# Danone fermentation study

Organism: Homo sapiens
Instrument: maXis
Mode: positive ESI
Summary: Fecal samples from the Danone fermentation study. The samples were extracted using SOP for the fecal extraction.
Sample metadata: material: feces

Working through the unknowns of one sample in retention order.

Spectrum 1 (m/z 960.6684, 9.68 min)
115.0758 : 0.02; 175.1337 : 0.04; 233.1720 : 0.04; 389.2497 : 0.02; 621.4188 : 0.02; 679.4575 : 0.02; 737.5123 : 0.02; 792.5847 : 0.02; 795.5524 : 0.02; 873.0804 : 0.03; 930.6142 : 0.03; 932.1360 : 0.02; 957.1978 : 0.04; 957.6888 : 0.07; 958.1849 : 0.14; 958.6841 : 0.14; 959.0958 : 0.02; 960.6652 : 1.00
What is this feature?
Low-mass fragments fit 115.0758 C6H11O2+. Formula: undetermined. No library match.

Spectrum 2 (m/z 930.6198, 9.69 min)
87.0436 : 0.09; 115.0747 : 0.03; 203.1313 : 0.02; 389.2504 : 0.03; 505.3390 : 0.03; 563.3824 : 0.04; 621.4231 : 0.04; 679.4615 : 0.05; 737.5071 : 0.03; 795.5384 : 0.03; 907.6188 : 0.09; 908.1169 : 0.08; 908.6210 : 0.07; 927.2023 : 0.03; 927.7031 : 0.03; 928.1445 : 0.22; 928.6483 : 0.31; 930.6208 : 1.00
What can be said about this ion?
Low-mass fragments fit 87.0436 C4H7O2+. Formula: undetermined. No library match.

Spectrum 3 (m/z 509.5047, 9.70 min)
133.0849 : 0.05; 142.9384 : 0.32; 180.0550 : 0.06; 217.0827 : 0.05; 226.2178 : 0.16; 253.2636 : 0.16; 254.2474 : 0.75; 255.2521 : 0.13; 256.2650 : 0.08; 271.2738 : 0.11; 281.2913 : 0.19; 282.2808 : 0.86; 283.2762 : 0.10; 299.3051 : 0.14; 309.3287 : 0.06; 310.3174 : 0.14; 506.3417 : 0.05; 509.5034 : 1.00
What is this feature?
Tentative composition C32H65N2O2+. This scan alone may not settle the call.

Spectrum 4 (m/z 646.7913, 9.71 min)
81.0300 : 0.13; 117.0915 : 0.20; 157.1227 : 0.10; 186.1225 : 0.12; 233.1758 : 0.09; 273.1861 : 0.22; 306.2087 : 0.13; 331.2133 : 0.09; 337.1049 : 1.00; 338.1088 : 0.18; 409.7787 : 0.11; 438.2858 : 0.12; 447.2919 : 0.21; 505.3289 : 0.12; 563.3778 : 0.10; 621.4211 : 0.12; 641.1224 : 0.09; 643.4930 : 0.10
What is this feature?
Low-mass fragments fit 157.1227 C9H17O2+, 117.0915 C6H13O2+. Formula: undetermined. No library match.

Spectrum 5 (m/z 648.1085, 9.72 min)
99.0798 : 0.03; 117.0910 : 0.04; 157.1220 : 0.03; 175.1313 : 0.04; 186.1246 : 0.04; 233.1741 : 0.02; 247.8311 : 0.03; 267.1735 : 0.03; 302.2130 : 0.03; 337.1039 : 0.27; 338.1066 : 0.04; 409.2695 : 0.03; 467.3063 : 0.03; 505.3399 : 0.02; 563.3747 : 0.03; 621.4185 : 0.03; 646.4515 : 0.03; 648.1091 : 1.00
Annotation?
Low-mass fragments fit 157.1220 C9H17O2+, 117.0910 C6H13O2+. Formula: undetermined. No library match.

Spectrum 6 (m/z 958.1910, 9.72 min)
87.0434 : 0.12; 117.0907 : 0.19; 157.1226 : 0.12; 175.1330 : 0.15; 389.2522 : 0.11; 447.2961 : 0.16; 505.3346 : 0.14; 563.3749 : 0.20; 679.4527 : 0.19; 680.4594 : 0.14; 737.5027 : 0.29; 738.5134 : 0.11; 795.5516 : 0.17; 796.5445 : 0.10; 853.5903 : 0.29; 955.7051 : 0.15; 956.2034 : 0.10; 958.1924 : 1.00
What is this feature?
Low-mass fragments fit 157.1226 C9H17O2+, 117.0907 C6H13O2+, 87.0434 C4H7O2+. Formula: undetermined. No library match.

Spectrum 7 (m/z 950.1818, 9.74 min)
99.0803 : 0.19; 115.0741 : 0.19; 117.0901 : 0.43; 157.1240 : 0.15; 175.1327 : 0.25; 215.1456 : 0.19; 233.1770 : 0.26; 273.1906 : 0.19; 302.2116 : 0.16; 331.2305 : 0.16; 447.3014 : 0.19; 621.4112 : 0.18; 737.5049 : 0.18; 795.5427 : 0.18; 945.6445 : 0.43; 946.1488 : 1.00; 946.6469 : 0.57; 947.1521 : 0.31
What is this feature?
Low-mass fragments fit 99.0803 C6H11O+. Formula: undetermined. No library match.

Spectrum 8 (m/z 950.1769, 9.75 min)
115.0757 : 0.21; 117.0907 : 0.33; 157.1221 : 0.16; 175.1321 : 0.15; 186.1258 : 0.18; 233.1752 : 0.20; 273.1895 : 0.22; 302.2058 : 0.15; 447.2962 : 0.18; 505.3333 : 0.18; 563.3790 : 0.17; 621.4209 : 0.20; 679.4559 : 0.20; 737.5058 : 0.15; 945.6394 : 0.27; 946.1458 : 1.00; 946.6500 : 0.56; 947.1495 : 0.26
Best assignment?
Low-mass fragments fit 157.1221 C9H17O2+, 117.0907 C6H13O2+, 115.0757 C6H11O2+. Formula: undetermined. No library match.

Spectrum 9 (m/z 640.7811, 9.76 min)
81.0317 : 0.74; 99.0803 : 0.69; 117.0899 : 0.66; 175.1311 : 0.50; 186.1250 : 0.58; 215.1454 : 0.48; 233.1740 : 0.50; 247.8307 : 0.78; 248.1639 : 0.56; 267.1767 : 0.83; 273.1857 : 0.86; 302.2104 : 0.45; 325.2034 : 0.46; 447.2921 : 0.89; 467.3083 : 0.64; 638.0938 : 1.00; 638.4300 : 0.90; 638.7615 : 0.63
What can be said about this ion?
Low-mass fragments fit 99.0803 C6H11O+. Formula: undetermined. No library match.

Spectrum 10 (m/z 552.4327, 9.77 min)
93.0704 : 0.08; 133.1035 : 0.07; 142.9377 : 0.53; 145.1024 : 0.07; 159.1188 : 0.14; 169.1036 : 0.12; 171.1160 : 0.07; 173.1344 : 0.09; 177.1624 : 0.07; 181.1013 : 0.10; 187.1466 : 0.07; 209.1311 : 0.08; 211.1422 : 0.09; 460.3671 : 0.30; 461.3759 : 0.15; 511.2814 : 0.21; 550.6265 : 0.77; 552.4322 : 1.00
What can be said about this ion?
Low-mass fragments fit 171.1160 C13H15+, 93.0704 C7H9+. Formula: undetermined. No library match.

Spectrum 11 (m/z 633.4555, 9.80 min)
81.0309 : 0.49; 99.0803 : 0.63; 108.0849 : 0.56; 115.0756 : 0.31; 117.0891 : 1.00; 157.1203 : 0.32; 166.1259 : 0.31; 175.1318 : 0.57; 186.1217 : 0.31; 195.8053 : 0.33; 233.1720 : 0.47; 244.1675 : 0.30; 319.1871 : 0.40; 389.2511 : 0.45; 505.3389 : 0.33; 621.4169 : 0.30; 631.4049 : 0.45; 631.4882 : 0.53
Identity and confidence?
Low-mass fragments fit 115.0756 C6H11O2+, 99.0803 C6H11O+. Formula: undetermined. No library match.

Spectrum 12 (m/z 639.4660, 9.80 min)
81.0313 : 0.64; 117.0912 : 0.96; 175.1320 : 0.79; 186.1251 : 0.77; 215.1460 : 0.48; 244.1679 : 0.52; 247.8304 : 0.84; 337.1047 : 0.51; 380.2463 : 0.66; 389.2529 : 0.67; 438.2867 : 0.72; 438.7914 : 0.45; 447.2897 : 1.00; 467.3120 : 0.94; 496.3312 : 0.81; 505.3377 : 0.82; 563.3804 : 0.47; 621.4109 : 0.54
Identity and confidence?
Low-mass fragments fit 117.0912 C6H13O2+. Formula: undetermined. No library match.

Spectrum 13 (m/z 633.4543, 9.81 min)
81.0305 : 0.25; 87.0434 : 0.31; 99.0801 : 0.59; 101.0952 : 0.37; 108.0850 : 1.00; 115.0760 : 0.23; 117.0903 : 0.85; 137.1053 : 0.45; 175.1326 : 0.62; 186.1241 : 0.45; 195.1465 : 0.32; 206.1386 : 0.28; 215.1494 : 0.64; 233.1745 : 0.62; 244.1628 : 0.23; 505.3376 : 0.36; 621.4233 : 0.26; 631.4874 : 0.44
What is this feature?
Low-mass fragments fit 99.0801 C6H11O+, 87.0434 C4H7O2+. Formula: undetermined. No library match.

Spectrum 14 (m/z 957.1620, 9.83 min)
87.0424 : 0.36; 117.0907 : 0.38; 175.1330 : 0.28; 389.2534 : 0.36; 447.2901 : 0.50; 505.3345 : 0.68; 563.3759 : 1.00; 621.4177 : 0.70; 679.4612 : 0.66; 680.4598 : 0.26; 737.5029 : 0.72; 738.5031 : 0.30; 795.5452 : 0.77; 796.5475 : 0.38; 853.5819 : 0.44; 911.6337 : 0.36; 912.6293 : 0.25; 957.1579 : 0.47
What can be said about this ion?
Low-mass fragments fit 117.0907 C6H13O2+. Formula: undetermined. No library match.

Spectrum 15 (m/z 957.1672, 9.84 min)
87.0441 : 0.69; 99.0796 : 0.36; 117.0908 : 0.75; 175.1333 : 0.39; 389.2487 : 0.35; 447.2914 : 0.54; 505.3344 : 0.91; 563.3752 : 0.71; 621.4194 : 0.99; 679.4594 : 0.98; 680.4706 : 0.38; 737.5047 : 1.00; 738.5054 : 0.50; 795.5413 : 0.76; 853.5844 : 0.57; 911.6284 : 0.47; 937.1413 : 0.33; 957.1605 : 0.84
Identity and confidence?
Low-mass fragments fit 117.0908 C6H13O2+, 87.0441 C4H7O2+. Formula: undetermined. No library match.

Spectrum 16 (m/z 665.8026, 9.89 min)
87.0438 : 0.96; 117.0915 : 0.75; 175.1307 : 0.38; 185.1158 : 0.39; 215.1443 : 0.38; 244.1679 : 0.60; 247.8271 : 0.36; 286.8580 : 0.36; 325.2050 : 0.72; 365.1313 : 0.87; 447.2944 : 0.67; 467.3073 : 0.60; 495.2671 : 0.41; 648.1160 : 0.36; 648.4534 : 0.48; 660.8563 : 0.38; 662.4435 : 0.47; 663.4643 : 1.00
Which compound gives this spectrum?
Likely inorganic or metal-containing ion. This scan alone may not settle the call.

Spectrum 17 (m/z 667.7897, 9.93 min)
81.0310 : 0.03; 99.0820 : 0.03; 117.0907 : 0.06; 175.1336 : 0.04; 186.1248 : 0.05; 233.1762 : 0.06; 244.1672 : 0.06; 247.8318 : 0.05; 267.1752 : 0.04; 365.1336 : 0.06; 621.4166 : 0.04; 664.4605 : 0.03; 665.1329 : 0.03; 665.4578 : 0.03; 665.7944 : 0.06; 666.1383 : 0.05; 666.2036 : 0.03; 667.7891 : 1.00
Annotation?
Likely inorganic or metal-containing ion. This scan alone may not settle the call.

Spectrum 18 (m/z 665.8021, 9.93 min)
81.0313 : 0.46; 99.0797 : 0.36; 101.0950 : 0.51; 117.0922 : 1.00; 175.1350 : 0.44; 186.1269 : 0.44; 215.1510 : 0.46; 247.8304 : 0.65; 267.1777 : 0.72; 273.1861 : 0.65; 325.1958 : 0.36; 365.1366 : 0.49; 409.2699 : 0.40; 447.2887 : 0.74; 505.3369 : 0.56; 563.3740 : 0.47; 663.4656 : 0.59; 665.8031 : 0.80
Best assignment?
Likely inorganic or metal-containing ion. This scan alone may not settle the call.

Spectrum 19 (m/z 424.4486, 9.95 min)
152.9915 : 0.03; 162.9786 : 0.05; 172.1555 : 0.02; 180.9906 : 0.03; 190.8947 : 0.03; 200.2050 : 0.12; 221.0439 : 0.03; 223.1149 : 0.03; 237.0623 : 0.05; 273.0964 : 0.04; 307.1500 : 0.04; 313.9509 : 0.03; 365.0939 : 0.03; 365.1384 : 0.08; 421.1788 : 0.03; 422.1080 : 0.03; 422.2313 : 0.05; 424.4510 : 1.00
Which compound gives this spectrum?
Tentative composition C28H58NO+. This scan alone may not settle the call.

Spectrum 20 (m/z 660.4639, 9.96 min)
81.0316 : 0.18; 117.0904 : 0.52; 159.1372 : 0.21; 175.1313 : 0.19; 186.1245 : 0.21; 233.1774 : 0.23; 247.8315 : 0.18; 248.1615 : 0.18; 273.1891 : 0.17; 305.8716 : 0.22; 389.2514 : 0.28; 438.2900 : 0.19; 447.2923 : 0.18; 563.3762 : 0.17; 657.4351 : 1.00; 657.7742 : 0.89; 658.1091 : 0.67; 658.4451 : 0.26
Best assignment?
Formula: undetermined. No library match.

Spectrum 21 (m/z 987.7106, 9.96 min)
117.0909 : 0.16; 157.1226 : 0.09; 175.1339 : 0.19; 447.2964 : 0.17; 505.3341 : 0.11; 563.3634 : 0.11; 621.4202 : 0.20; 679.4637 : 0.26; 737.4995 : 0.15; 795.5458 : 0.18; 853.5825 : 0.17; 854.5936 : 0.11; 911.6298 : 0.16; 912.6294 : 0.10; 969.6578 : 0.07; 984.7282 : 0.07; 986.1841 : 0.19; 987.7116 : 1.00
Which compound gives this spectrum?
Low-mass fragments fit 157.1226 C9H17O2+, 117.0909 C6H13O2+. Formula: undetermined. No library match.

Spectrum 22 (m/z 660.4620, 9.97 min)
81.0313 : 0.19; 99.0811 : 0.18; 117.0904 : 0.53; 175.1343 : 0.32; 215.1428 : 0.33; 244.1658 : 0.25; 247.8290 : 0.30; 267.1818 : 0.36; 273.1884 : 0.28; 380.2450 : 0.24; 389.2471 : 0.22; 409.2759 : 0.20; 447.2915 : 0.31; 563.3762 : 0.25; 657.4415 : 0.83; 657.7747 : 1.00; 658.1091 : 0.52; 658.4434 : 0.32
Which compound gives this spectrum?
Formula: undetermined. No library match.

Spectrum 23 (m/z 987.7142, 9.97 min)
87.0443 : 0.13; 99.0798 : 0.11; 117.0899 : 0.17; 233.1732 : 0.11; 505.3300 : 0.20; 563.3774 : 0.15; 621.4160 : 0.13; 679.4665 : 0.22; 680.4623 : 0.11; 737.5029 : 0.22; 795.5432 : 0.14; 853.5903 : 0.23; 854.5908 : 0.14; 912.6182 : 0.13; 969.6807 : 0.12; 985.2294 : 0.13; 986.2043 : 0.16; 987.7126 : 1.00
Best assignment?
Tentative composition C57H100N2O9P+.
Peak assignments: 987.7126 precursor; 969.6807 C57H96NO9P+•; 854.5908 C50H83N2O7P+•; 795.5432 C44H78NO9P+•; 680.4623 C38H67NO7P+; 621.4160 C39H57O6+; 117.0899 C6H13O2+; 99.0798 C6H11O+; 87.0443 C4H7O2+

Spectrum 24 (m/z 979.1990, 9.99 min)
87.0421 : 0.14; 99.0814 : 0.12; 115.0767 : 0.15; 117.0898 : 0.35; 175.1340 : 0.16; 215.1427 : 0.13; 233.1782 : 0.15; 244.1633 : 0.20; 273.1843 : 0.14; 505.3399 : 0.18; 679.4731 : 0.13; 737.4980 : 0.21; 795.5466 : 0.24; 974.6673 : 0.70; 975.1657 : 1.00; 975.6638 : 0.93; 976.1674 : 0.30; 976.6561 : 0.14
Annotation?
Formula: undetermined. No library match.

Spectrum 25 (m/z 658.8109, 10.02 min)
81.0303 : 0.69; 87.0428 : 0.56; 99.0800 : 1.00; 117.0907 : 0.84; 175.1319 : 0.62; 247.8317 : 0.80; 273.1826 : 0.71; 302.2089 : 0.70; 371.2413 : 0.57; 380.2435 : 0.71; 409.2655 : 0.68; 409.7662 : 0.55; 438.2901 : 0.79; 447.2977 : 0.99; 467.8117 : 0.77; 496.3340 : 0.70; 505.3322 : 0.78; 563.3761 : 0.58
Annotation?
Low-mass fragments fit 117.0907 C6H13O2+, 99.0800 C6H11O+. Formula: undetermined. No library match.
